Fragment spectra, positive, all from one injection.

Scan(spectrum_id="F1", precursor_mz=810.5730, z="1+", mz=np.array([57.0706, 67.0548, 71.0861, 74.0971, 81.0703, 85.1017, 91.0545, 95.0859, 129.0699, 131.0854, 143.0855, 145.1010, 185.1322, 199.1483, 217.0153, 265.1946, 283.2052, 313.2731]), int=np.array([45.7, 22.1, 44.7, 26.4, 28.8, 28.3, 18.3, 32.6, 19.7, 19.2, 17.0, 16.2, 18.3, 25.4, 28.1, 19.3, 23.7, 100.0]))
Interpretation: Low-mass fragments fit 143.0855 C11H11+, 131.0854 C10H11+, 129.0699 C10H9+, 95.0859 C7H11+, 91.0545 C7H7+, 85.1017 C6H13+, 81.0703 C6H9+, 71.0861 C5H11+, 67.0548 C5H7+. Possible markers: 91.0545 (benzyl or tropylium). No confident formula. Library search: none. Eluted at 11.5 min.

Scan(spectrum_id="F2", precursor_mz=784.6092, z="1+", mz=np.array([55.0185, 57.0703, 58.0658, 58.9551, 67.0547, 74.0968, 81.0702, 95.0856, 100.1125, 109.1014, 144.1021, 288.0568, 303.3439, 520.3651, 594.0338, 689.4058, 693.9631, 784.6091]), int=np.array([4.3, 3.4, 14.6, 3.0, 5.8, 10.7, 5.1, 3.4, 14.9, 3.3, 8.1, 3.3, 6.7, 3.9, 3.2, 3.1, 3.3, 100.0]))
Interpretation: Low-mass fragments fit 144.1021 C7H14NO2+, 109.1014 C8H13+, 100.1125 C6H14N+, 95.0856 C7H11+, 81.0702 C6H9+, 74.0968 C4H12N+, 67.0547 C5H7+, 57.0703 C4H9+. No confident formula. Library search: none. Eluted at 11.8 min.

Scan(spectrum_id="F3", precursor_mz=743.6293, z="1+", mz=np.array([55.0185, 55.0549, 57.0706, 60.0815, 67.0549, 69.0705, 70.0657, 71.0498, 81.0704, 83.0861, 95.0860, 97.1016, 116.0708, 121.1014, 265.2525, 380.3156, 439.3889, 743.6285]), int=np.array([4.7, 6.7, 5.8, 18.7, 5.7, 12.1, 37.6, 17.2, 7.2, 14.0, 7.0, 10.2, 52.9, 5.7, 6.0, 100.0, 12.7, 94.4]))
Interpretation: Low-mass fragments fit 121.1014 C9H13+, 116.0708 C5H10NO2+, 97.1016 C7H13+, 95.0860 C7H11+, 83.0861 C6H11+, 81.0704 C6H9+, 71.0498 C4H7O+, 70.0657 C4H8N+, 69.0705 C5H9+. Possible markers: 70.0657 (proline immonium). No confident formula. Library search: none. Eluted at 11.9 min.

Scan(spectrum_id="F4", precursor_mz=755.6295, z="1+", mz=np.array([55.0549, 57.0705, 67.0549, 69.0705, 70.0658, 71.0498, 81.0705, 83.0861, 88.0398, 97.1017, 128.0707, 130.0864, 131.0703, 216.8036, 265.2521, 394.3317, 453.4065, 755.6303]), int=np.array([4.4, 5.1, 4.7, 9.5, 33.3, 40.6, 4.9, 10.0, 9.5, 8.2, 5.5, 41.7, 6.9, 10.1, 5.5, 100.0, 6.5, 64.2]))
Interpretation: Low-mass fragments fit 131.0703 C6H11O3+, 130.0864 C6H12NO2+, 128.0707 C6H10NO2+, 97.1017 C7H13+, 88.0398 C3H6NO2+, 83.0861 C6H11+, 70.0658 C4H8N+. Possible markers: 70.0658 (proline immonium). No confident formula. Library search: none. Eluted at 11.9 min.

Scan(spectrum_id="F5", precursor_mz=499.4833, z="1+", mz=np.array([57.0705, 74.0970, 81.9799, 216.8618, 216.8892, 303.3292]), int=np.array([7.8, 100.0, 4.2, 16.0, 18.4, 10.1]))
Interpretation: Low-mass fragments fit 74.0970 C4H12N+. Ranked ion formulas (unconfirmed): C30H63N2O3+ 0.34. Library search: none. Eluted at 11.9 min.

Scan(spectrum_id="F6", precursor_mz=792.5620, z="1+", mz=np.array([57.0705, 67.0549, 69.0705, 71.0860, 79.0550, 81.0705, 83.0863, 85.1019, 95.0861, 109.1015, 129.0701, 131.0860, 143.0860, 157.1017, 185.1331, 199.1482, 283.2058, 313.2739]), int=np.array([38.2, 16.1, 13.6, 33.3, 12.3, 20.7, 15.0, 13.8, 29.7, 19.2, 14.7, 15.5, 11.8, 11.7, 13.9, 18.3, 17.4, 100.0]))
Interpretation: Low-mass fragments fit 157.1017 C12H13+, 143.0860 C11H11+, 131.0860 C10H11+, 129.0701 C10H9+, 109.1015 C8H13+, 95.0861 C7H11+, 81.0705 C6H9+, 71.0860 C5H11+. No confident formula. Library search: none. Eluted at 12.1 min.

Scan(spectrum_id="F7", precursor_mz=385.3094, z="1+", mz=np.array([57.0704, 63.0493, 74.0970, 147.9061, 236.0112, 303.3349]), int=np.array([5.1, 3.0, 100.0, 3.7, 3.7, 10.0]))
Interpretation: Low-mass fragments fit 74.0970 C4H12N+, 57.0704 C4H9+. No confident formula. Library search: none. Eluted at 12.1 min.

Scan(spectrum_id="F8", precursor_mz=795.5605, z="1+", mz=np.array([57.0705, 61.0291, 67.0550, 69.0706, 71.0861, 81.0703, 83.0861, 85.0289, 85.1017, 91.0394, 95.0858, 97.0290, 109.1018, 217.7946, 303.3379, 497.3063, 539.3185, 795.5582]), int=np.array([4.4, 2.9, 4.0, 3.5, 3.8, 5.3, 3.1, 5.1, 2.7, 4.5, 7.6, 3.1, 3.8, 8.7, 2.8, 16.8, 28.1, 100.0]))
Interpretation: C43H80NaO11+; most likely C43H80O11 as [M+Na]+. No structure assigned. Eluted at 12.2 min.

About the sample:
Source given for the study: environmental samples
Instrument: Q Exactive HF
Preparation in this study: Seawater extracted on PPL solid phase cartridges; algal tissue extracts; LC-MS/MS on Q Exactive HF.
Sample metadata: setting: kelp forest site 1; material: algal tissue extract
Project: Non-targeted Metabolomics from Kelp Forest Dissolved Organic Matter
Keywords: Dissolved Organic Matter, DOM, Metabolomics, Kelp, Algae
